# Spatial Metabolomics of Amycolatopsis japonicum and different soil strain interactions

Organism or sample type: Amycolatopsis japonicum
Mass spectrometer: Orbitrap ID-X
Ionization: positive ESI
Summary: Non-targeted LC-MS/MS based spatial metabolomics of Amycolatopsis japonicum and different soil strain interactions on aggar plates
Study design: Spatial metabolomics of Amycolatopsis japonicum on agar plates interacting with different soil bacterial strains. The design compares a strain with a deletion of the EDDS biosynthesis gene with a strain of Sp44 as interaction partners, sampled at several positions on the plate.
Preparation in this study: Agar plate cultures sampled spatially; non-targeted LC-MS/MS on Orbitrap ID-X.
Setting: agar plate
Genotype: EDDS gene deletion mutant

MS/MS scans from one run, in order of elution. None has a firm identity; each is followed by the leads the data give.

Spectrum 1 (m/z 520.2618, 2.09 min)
74.9588, 4;
84.0441, 18 C4H6NO+;
98.0595, 6 C5H8NO+;
102.0547, 33 C4H8NO2+;
111.0525, 5;
116.0705, 22 C5H10NO2+;
126.0550, 10 C6H8NO2+;
129.0654, 20 C5H9N2O2+;
138.0549, 100 C7H8NO2+;
144.0654, 42 C6H10NO3+;
168.0655, 24 C8H10NO3+;
186.0762, 39;
258.0970, 10 C11H16NO6+;
273.1085, 18 C11H17N2O6+;
301.1399, 77 C13H21N2O6+;
316.0172, 4;
329.1346, 95 C14H21N2O7+ (C7H17N3O3 lost);
376.1304, 5;
458.1780, 14
-> Ion formula probably C21H38N5O10+.

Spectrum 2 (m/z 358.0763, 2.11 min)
70.0648, 12 C4H8N+;
84.0439, 12 C4H6NO+;
130.0501, 5 C5H8NO3+;
140.0707, 5 C7H10NO2+;
148.0391, 34 C8H6NO2+;
150.0549, 12 C8H8NO2+;
152.0706, 8 C8H10NO2+;
166.0495, 13 C8H8NO3+ (C6H8O7 lost);
168.0655, 6 C8H10NO3+ (C6H6O7 lost);
176.0350, 6;
178.0493, 6 C9H8NO3+ (C5H8O7 lost);
182.0444, 9 C8H8NO4+ (C6H8O6 lost);
182.0827, 5;
192.0654, 5 C10H10NO3+ (C4H6O7 lost);
194.0447, 42 C9H8NO4+ (C5H8O6 lost);
196.0614, 12;
196.9547, 4;
204.0651, 5 C11H10NO3+ (C3H6O7 lost);
208.0242, 7 C9H6NO5+ (C5H10O5 lost);
218.9030, 5;
220.0591, 5 C11H10NO4+ (C3H6O6 lost);
222.0400, 26 C10H8NO5+ (C4H8O5 lost);
222.0774, 6;
224.0925, 6;
228.0869, 8 C10H14NO5+ (C4H2O5 lost);
240.0512, 12;
250.0704, 5 C12H12NO5+ (C2H4O5 lost);
252.0872, 10 C12H14NO5+ (C2H2O5 lost);
266.0662, 100 C12H12NO6+ (C2H4O4 lost);
266.0984, 7;
268.0817, 22 C12H14NO6+ (C2H2O4 lost);
276.0854, 8;
294.0976, 5;
312.0725, 13
-> Ion formula C14H16NO10+; adduct and structure open. This scan alone may not settle the call.

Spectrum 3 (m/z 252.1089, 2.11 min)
84.0444, 10 C4H6NO+ (C6H8N4O2 lost);
85.0283, 14 C4H5O2+ (C6H9N5O lost);
88.0754, 5 C4H10NO+ (C6H4N4O2 lost);
93.9221, 5;
94.0652, 10 C6H8N+ (C4H6N4O3 lost);
95.0489, 10 C6H7O+ (C4H7N5O2 lost);
97.0526, 7;
106.0649, 5 C7H8N+ (C3H6N4O3 lost);
117.0571, 12 C8H7N+•;
118.0648, 8 C8H8N+ (C2H6N4O3 lost);
122.0598, 31 C7H8NO+ (C3H6N4O2 lost);
123.0442, 6 C7H7O2+ (C3H7N5O lost);
124.0502, 8 C5H6N3O+ (C5H8N2O2 lost);
133.9791, 5;
136.0751, 6 C8H10NO+ (C2H4N4O2 lost);
146.0598, 8;
150.0551, 6 C8H8NO2+ (C2H6N4O lost);
160.0389, 6;
160.0760, 16;
162.0551, 11;
164.0706, 8;
167.0556, 6 C6H7N4O2+ (C4H7NO lost);
178.0499, 11;
178.0868, 16;
188.0697, 9;
190.0495, 9;
192.0668, 11;
192.0880, 100 C8H10N5O+ (C2H4O2 lost);
206.0814, 23;
210.1945, 5;
220.0825, 6 C9H10N5O2+ (CH4O lost);
234.0401, 7;
252.1090, 8 C10H14N5O3+ precursor
-> C10H14N5O3+; most likely C10H13N5O3 as [M+H]+. No structure assigned. This scan alone may not settle the call.
Chance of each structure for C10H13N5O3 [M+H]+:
- 11% COC(=O)C(C)Nc1nc2c(cnn2C)c(=O)[nH]1 (in silico)
- 89% something else

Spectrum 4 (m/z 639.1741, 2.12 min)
128.1055, 2;
155.0316, 5 C5H8NaO4+;
173.8166, 2;
243.0470, 3;
287.0735, 50 C10H16NaO8+;
305.0842, 5 C10H18NaO9+;
361.1063, 2;
419.1156, 100 C15H24NaO12+;
437.1258, 21 C15H26NaO13+;
505.5782, 2;
507.1310, 3;
517.4923, 2;
546.0195, 3;
639.1730, 23 C23H36NaO19+ precursor
-> C23H36NaO19+; most likely C23H36O19 as [M+Na]+. No structure assigned. Likely class: Organooxygen compounds.

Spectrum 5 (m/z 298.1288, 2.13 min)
70.0648, 8 C4H8N+;
71.0489, 35 C4H7O+;
84.0441, 29 C4H6NO+;
85.0282, 39 C4H5O2+;
94.0651, 5 C6H8N+;
96.0440, 8 C5H6NO+;
97.0520, 11;
98.0598, 16 C5H8NO+;
108.0805, 11 C7H10N+ (C7H10O6 lost);
109.0646, 16 C7H9O+ (C7H11NO5 lost);
114.0543, 8 C5H8NO2+ (C9H12O4 lost);
122.0599, 64 C7H8NO+ (C7H12O5 lost);
123.0915, 11;
124.0756, 7 C7H10NO+ (C7H10O5 lost);
124.0951, 10;
130.0495, 8 C5H8NO3+ (C9H12O3 lost);
136.0757, 62 C8H10NO+ (C6H10O5 lost);
150.0548, 7 C8H8NO2+ (C6H12O4 lost);
151.0754, 5 C9H11O2+ (C5H9NO4 lost);
152.0685, 5;
160.0757, 13 C10H10NO+ (C4H10O5 lost);
164.0704, 26 C9H10NO2+ (C5H10O4 lost);
168.0274, 7;
178.0862, 6 C10H12NO2+ (C4H8O4 lost);
182.0813, 35 C9H12NO3+ (C5H8O3 lost);
188.0711, 15 C11H10NO2+ (C3H10O4 lost);
192.0668, 7;
198.0745, 8;
206.0818, 10 C11H12NO3+ (C3H8O3 lost);
208.0966, 7 C11H14NO3+ (C3H6O3 lost);
210.0394, 10 C9H8NO5+ (C5H12O lost);
210.0765, 14 C10H12NO4+ (C4H8O2 lost);
224.0933, 5;
228.0869, 100 C10H14NO5+ (C4H6O lost);
234.0768, 11;
252.0868, 51 C12H14NO5+ (C2H6O lost)
-> C14H20NO6+; most likely C14H19NO6 as [M+H]+. No structure assigned.

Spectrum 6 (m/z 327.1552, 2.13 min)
70.0647, 20 C4H8N+;
72.0803, 8 C4H10N+;
84.0439, 13 C4H6NO+;
84.0802, 4 C5H10N+;
85.0279, 27 C4H5O2+;
87.0437, 6 C4H7O2+;
97.0756, 80 C5H9N2+;
108.0803, 7 C7H10N+;
111.0912, 4 C6H11N2+;
112.0760, 4 C6H10NO+;
120.0806, 4 C8H10N+;
122.0963, 4 C8H12N+;
123.0912, 60 C7H11N2+;
130.0488, 4 C5H8NO3+ (C10H15NO3 lost);
134.0962, 15 C9H12N+ (C6H11NO6 lost);
136.1118, 55 C9H14N+ (C6H9NO6 lost);
137.1070, 8 C8H13N2+ (C7H10O6 lost);
138.0915, 4 C8H12NO+ (C7H11NO5 lost);
151.0856, 4 C8H11N2O+ (C7H12O5 lost);
151.1229, 4 C9H15N2+ (C6H8O6 lost);
162.0909, 43 C10H12NO+ (C5H11NO5 lost);
163.0859, 17 C9H11N2O+ (C6H12O5 lost);
176.1069, 5 C11H14NO+ (C4H9NO5 lost);
177.1028, 6 C10H13N2O+ (C5H10O5 lost);
180.1017, 74 C10H14NO2+ (C5H9NO4 lost);
181.0970, 36 C9H13N2O2+ (C6H10O4 lost);
192.0650, 8 C10H10NO3+ (C5H13NO3 lost);
195.1135, 8;
196.1202, 41 C10H16N2O2+•;
197.1280, 75 C10H17N2O2+ (C5H6O4 lost);
210.0773, 5;
227.1027, 25 C10H15N2O4+ (C5H8O2 lost);
241.1170, 6 C11H17N2O4+ (C4H6O2 lost);
281.1156, 5;
309.1443, 7 C15H21N2O5+ (H2O lost);
327.1551, 100 C15H23N2O6+ precursor
-> Ion formula probably C15H23N2O6+. This scan alone may not settle the call.
Chance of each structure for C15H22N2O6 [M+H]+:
- 29% Nipradilol, CC(C)NCC(O)COc1cccc2c1OCC(O[N+](=O)[O-])C2
- 71% something else

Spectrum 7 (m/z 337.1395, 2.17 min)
65.0383, 1;
69.0332, 1;
83.0487, 36 C5H7O+;
85.0280, 3;
97.0757, 23 C5H9N2+;
111.0437, 71 C6H7O2+;
207.0756, 1;
227.1026, 100 C10H15N2O4+ (C6H6O2 lost);
337.1393, 2 C16H21N2O6+ precursor
-> Ion formula probably C16H21N2O6+.

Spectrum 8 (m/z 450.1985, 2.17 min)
83.0605, 9 C4H7N2+;
98.0604, 5 C5H8NO+;
100.0827, 1;
134.0970, 100 C9H12N+;
153.0674, 2;
162.0025, 2;
170.0931, 10;
180.0774, 2;
195.0784, 2;
213.0981, 3;
214.0834, 5;
237.1127, 5;
249.1258, 5;
313.1681, 6;
328.1678, 10;
331.1789, 7;
346.1786, 5;
374.1854, 3
-> Ion formula probably C20H28N5O7+. Another ion of the same compound would help confirm this.

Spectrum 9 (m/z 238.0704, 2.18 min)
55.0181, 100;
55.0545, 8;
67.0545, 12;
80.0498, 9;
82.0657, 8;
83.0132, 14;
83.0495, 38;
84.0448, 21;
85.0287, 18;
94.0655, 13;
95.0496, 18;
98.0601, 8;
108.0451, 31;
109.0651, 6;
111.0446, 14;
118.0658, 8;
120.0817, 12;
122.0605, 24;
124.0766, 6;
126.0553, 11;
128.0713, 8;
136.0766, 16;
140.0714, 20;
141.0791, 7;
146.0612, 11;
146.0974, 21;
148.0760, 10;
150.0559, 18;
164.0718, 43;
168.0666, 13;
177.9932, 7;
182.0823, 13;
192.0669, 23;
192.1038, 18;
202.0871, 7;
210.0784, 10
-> Fragments with one fitting formula: 126.0553 C6H8NO2+, 109.0651 C7H9O+, 98.0601 C5H8NO+, 94.0655 C6H8N+, 85.0287 C4H5O2+, 84.0448 C4H6NO+, 83.0495 C5H7O+, 83.0132 C4H3O2+, 80.0498 C5H6N+, 67.0545 C5H7+, 55.0545 C4H7+, 55.0181 C3H3O+.

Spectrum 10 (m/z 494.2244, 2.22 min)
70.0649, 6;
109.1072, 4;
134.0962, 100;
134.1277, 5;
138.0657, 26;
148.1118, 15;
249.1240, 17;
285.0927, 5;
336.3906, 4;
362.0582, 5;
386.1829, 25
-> Fragments with one fitting formula: 148.1118 C10H14N+, 138.0657 C6H8N3O+, 134.0962 C9H12N+, 70.0649 C4H8N+.

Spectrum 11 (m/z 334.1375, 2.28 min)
70.0651, 9 C4H8N+;
72.0810, 100 C4H10N+;
83.0495, 7 C5H7O+;
84.0445, 18 C4H6NO+;
85.0284, 8 C4H5O2+;
97.0288, 12 C5H5O2+;
102.0550, 10 C4H8NO2+;
115.0395, 14 C5H7O3+;
118.0868, 30 C5H12NO2+;
125.0238, 20 C6H5O3+;
130.0504, 8 C5H8NO3+;
140.0330, 11;
148.0609, 6 C5H10NO4+ (C9H11N2NaO lost);
154.0507, 31 C8H7N2Na+•;
224.0928, 7;
237.0867, 39 C11H13N2O4+ (C3H8NNaO lost);
334.1393, 7 C14H21N3NaO5+ precursor
-> C14H21N3NaO5+; most likely C14H21N3O5 as [M+Na]+. No structure assigned. This scan alone may not settle the call.
Chance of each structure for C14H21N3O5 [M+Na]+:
- 14% CC(=O)NCC(=O)N1CCCC1C(=O)N1CCCC1C(=O)O (in silico)
- 4% CC(NC=O)C(=O)N1CCCC1C(=O)N1CCCC1C(=O)O (in silico)
- 82% something else

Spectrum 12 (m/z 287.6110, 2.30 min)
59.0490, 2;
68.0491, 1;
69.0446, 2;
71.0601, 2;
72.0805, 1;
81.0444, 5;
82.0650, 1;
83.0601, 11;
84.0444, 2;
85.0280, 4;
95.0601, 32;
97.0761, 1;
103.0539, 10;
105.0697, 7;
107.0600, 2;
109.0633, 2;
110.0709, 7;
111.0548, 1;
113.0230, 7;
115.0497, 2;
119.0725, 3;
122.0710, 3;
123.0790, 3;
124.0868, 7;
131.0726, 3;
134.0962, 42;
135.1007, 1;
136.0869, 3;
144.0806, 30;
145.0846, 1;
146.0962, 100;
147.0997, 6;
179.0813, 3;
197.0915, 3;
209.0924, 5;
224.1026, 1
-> Fragments with one fitting formula: 83.0601 C4H7N2+, 81.0444 C4H5N2+.

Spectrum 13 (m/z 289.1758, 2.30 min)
60.0806, 41 C3H10N+;
82.0285, 2;
83.0126, 2;
84.0442, 13 C4H6NO+;
84.0806, 1;
100.0391, 1;
128.0340, 100 C5H6NO3+ (C8H19NO2 lost);
143.1179, 9 C7H15N2O+ (C6H10O4 lost);
170.0814, 5 C8H12NO3+ (C5H13NO2 lost)
-> Ion formula probably C13H25N2O5+.

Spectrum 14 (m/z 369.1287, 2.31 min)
70.0653, 6 C4H8N+;
85.0279, 7 C4H5O2+;
110.0598, 23 C6H8NO+;
140.0703, 6 C7H10NO2+;
145.9267, 5;
148.0756, 100 C9H10NO+;
176.0705, 42 C10H10NO2+ (C6H11NO6 lost);
179.1155, 5;
182.0446, 10 C8H8NO4+ (C8H13NO4 lost);
194.0812, 83 C10H12NO3+ (C6H9NO5 lost);
202.1675, 6;
222.0759, 14 C11H12NO4+ (C5H9NO4 lost);
233.0921, 9 C12H13N2O3+ (C4H8O5 lost);
261.0876, 10;
277.1187, 17 C14H17N2O4+ (C2H4O4 lost);
323.1243, 22 C15H19N2O6+ (CH2O2 lost);
352.6709, 8
-> Ion formula probably C16H21N2O8+.

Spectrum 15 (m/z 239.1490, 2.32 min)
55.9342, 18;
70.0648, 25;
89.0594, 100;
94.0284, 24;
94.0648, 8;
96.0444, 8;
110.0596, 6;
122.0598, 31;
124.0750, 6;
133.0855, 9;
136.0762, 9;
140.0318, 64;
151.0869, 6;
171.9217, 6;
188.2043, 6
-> Fragments with one fitting formula: 151.0869 C8H11N2O+, 133.0855 C6H13O3+, 122.0598 C7H8NO+, 110.0596 C6H8NO+, 96.0444 C5H6NO+, 94.0648 C6H8N+, 94.0284 C5H4NO+, 89.0594 C4H9O2+, 70.0648 C4H8N+.

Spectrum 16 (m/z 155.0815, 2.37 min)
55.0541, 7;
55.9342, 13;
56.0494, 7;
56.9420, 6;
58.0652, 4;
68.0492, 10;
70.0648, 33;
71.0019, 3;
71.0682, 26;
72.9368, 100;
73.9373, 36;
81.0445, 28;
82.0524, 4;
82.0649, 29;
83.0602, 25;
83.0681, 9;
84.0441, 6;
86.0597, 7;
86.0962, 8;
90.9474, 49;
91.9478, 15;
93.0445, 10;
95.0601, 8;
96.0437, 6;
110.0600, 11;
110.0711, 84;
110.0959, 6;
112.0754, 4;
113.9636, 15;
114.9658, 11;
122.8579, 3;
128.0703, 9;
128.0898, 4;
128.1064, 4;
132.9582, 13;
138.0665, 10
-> Ion formula C7H11N2O2+; adduct and structure open. Much of the strong signal is not assigned to this ion.
